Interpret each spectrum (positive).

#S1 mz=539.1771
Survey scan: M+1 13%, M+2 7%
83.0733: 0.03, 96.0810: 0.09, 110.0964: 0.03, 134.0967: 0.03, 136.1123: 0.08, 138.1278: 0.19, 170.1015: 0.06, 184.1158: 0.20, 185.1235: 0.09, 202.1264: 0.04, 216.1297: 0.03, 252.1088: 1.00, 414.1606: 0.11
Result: Ion formula probably C18H39N2O10S3+. RT = 395 s Collision energy 30.
Peak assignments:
- m/z 184.1158 C10H18NS+
- m/z 138.1278 C9H16N+
- m/z 136.1123 C9H14N+
- m/z 96.0810 C6H10N+
Structure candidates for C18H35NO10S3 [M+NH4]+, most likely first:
- Glucocamelinin, C[S+]([O-])CCCCCCCCCCC(=NOS(=O)(=O)O)SC1OC(CO)C(O)C(O)C1O: 43%
- none of these: 57%

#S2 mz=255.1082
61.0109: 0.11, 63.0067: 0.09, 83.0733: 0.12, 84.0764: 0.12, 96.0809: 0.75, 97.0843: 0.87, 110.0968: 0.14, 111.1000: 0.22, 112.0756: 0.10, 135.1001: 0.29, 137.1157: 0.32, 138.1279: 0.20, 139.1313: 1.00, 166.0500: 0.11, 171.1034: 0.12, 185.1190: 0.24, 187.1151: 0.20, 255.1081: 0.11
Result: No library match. No formula scored well. Low-mass fragments fit 112.0756 C6H10NO+, 96.0809 C6H10N+. RT = 395 s Collision energy 30.

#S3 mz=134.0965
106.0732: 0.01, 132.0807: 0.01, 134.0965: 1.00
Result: Ion formula C9H12N+; adduct and structure open. This scan alone may not settle the call. RT = 396 s Collision energy 30.

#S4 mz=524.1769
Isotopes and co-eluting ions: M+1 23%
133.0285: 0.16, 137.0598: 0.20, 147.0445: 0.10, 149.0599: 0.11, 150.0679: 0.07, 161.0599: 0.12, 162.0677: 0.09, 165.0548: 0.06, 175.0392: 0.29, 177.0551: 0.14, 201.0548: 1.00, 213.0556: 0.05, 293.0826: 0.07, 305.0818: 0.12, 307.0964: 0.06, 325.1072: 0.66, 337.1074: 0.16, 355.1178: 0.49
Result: Tentatively Feruloylmalate(4-O-8)Coniferyl alcohol-2, COc1cc(C(O)C(CO)Oc2ccc(C=CC(=O)OC(CC(=O)O)C(=O)O)cc2OC)ccc1O (C24H26O12, [M+NH4]+). RT = 396 s Collision energy 30.
Peak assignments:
- m/z 355.1178 C20H19O6+
- m/z 325.1072 C19H17O5+
- m/z 213.0556 C13H9O3+
- m/z 201.0548 C12H9O3+
- m/z 177.0551 C10H9O3+
- m/z 175.0392 C10H7O3+
- m/z 165.0548 C9H9O3+
- m/z 161.0599 C10H9O2+
- m/z 149.0599 C9H9O2+
- m/z 147.0445 C9H7O2+
- m/z 137.0598 C8H9O2+
- m/z 133.0285 C8H5O2+
Structure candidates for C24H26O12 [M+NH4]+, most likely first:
- Feruloylmalate(4-O-8)Coniferyl alcohol-2, COc1cc(C(O)C(CO)Oc2ccc(C=CC(=O)OC(CC(=O)O)C(=O)O)cc2OC)ccc1O: 61%
- none of these: 39%

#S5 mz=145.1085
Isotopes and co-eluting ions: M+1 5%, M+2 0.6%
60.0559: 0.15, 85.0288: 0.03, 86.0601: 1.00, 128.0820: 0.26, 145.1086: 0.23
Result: [M+H]+ of C5H12N4O, probably 4-guanidinobutanamide, NC(=O)CCCN=C(N)N. RT = 399 s Collision energy 30.
Peak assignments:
- m/z 145.1086 C5H13N4O+ precursor
- m/z 128.0820 C5H10N3O+
- m/z 86.0601 C4H8NO+
Structure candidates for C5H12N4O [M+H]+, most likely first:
- 4-guanidinobutanamide, NC(=O)CCCN=C(N)N: 82%
- none of these: 18%

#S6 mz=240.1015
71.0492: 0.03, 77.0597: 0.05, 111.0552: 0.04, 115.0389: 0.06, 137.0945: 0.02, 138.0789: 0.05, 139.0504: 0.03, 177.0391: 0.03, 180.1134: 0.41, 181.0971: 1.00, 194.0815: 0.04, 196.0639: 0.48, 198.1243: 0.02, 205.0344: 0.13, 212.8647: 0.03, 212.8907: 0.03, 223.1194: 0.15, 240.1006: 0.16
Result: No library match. No formula scored well. Low-mass fragments fit 77.0597 C3H9O2+. The spectrum may be mixed. RT = 399 s Collision energy 30.

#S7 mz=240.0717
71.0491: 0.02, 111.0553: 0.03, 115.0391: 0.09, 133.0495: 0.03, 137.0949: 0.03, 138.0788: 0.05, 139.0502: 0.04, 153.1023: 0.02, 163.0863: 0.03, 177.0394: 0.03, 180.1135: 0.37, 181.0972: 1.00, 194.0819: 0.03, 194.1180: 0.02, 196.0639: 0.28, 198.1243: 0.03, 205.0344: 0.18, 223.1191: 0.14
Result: Ion formula C7H14NO8+; adduct and structure open. This scan alone may not settle the call. Some main peaks are unassigned, so the spectrum may be mixed. The spectrum may be mixed. RT = 400 s Collision energy 30.

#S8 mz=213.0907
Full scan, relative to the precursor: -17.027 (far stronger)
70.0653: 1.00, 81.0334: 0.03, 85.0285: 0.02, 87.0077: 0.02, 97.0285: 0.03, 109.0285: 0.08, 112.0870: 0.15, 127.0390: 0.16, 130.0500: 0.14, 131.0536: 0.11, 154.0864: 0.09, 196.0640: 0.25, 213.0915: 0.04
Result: Tentatively MES, O=S(=O)(O)CCN1CCOCC1 (C6H13NO4S, [M+NH4]+). This ion alone may not settle the call. RT = 400 s Collision energy 30.
Peak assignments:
- m/z 213.0915 C6H17N2O4S+ precursor
- m/z 196.0640 C6H14NO4S+
- m/z 130.0500 C5H8NO3+
- m/z 109.0285 C6H5O2+
- m/z 70.0653 C4H8N+

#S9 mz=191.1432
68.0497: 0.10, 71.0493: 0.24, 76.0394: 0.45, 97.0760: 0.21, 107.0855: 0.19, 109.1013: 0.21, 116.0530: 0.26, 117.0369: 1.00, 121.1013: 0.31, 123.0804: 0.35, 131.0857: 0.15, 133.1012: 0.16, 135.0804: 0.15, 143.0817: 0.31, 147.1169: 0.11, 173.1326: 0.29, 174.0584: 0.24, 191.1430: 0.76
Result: Ion formula C13H19O+; adduct and structure open. The spectrum may be mixed. RT = 400 s Collision energy 30.

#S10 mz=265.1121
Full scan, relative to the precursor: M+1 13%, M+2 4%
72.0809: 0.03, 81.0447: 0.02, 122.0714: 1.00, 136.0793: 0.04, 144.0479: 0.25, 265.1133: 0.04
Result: Ion formula C12H17N4OS+; adduct and structure open. Likely class: Diazines. This scan alone may not settle the call. RT = 400 s Collision energy 30.
Peak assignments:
- m/z 265.1133 C12H17N4OS+ precursor
- m/z 144.0479 C6H10NOS+
- m/z 122.0714 C6H8N3+

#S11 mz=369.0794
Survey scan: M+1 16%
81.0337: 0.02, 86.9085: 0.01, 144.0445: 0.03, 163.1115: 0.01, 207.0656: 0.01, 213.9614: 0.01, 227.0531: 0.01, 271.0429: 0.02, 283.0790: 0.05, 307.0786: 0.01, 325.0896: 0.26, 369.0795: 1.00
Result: C14H18NaO10+; most likely C14H18O10 as [M+Na]+. No structure assigned. RT = 401 s Collision energy 30.
Peak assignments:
- m/z 369.0795 C14H18NaO10+ precursor
- m/z 325.0896 C13H18NaO8+
- m/z 283.0790 C11H16NaO7+
- m/z 271.0429 C9H12NaO8+
- m/z 207.0656 C11H11O4+
- m/z 81.0337 C5H5O+
Structure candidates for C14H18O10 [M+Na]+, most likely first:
- O=C(O)CC(=O)OCC1OC(OCc2ccco2)C(O)C(O)C1O (in silico): 17%
- none of these: 83%

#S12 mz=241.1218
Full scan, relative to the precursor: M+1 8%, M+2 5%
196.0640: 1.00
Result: Ion formula C8H21N2O4S+; adduct and structure open. This scan alone may not settle the call. RT = 401 s Collision energy 30.
Peak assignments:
- m/z 196.0640 C6H14NO4S+

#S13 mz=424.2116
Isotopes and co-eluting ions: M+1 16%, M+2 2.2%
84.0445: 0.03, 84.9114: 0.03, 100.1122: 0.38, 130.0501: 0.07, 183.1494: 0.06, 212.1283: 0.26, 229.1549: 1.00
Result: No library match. Ranked ion formulas (unconfirmed): C17H34N3O7S+ 0.27. Low-mass fragments fit 130.0501 C5H8NO3+, 100.1122 C6H14N+. RT = 401 s Collision energy 30.

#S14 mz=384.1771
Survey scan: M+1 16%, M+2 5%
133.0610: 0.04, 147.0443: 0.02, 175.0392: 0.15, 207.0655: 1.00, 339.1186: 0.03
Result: Ion formula probably C17H26N3O7+. RT = 402 s Collision energy 30.
Peak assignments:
- m/z 207.0655 C11H11O4+
- m/z 175.0392 C10H7O3+
- m/z 133.0610 C4H9N2O3+

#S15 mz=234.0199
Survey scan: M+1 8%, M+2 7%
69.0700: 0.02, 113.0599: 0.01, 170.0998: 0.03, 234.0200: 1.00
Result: Ion formula C6H13KNO4S+; adduct and structure open. This ion alone may not settle the call. RT = 402 s Collision energy 30.

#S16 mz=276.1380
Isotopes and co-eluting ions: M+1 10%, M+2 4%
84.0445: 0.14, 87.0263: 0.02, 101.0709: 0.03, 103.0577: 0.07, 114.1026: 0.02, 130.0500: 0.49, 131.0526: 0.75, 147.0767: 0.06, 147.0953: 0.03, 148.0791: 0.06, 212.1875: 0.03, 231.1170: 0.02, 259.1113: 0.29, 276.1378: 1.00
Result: Ion formula probably C11H22N3O3S+. RT = 402 s Collision energy 30.
Peak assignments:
- m/z 276.1378 C11H22N3O3S+ precursor
- m/z 259.1113 C11H19N2O3S+
- m/z 148.0791 C6H14NOS+
- m/z 147.0953 C6H15N2S+
- m/z 147.0767 C5H11N2O3+
- m/z 131.0526 C6H11OS+
- m/z 130.0500 C5H8NO3+
- m/z 103.0577 C5H11S+
- m/z 84.0445 C4H6NO+

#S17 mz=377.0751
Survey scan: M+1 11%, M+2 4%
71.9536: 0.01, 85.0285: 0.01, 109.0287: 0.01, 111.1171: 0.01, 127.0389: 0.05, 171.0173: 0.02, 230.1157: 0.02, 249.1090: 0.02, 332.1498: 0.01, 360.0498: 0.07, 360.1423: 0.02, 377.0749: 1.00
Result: Ion formula C15H18KN2O7+; adduct and structure open. This ion alone may not settle the call. RT = 402 s Collision energy 30.

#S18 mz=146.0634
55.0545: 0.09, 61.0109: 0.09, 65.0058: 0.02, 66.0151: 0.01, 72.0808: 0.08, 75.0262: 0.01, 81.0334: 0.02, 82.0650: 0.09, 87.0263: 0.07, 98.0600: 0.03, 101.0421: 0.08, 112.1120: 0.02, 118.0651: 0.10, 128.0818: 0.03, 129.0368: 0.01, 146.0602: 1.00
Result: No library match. No formula scored well. Precursor loses NH3 to 129.0368, CH3NO to 101.0421, CH4S to 98.0600. Low-mass fragments fit 98.0600 C5H8NO+, 82.0650 C5H8N+, 72.0808 C4H10N+, 55.0545 C4H7+. RT = 403 s Collision energy 30.

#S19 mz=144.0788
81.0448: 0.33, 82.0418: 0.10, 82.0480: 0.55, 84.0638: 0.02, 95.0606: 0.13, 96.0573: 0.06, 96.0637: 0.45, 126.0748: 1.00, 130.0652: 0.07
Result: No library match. No formula scored well. Low-mass fragments fit 130.0652 C9H8N+, 95.0606 C5H7N2+. The spectrum may be mixed. RT = 404 s Collision energy 30.

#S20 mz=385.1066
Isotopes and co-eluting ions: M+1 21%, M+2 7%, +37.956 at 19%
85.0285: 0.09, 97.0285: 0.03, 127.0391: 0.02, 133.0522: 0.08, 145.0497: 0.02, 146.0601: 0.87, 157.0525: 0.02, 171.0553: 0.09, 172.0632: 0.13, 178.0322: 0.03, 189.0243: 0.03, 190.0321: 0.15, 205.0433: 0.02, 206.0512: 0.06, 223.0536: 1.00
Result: [M+H]+ of C16H20N2O7S; a weak lead is OCC1OC(SC(Cc2c[nH]c3cccc(O)c23)=NO)C(O)C(O)C1O or something close to it. Likely class: Organooxygen compounds. RT = 404 s Collision energy 30.
Peak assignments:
- m/z 223.0536 C10H11N2O2S+
- m/z 190.0321 C10H8NOS+
- m/z 172.0632 C10H8N2O+•
- m/z 171.0553 C10H7N2O+
- m/z 146.0601 C9H8NO+
- m/z 85.0285 C4H5O2+
Structure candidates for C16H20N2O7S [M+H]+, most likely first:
- OCC1OC(SC(Cc2c[nH]c3cccc(O)c23)=NO)C(O)C(O)C1O: 41%
- OCC1OC(SC(Cc2c[nH]c3ccc(O)cc23)=NO)C(O)C(O)C1O (in silico): 6%
- none of these: 53%

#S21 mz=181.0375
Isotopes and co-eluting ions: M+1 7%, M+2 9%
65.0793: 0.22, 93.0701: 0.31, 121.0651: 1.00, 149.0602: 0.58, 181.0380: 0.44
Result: Ion formula C6H10KN2O2+; adduct and structure open. This ion alone may not settle the call. Some main peaks are unassigned, so the spectrum may be mixed. RT = 404 s Collision energy 30.

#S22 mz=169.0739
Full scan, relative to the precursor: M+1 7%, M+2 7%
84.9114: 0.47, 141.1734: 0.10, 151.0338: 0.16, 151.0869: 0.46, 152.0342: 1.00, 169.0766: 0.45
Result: Ion formula C6H14KN2O+; adduct and structure open. This ion alone may not settle the call. RT = 404 s Collision energy 30.

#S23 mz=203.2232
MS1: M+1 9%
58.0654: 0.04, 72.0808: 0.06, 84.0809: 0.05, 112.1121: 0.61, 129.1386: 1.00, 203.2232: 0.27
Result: C10H27N4+; most likely C10H26N4 as [M+H]+. No structure assigned. Likely class: Organonitrogen compounds. RT = 405 s Collision energy 30.
Peak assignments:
- m/z 203.2232 C10H27N4+ precursor
- m/z 129.1386 C7H17N2+
- m/z 84.0809 C5H10N+
- m/z 72.0808 C4H10N+
- m/z 58.0654 C3H8N+
Structure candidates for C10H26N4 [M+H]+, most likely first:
- Spermine, NCCCNCCCCNCCCN: 30%
- none of these: 70%

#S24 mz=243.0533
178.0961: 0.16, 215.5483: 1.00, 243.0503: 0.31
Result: Ion formula C11H12KN2O2+; adduct and structure open. This ion alone may not settle the call. The spectrum may be mixed. RT = 406 s Collision energy 30.

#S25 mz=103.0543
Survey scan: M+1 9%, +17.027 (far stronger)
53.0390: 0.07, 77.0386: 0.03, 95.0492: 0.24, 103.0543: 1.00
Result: Ion formula C8H7+; adduct and structure open. Possibly formed in the source. RT = 406 s Collision energy 30.

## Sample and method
Sample origin: Arabidopsis thaliana
Instrument: Thermo Q Exactive HF hybrid Orbitrap
Method: HILIC amide, positive mode
Material: plant tissue
Dataset: Arabidopsis Nit1 knockout metabolomics
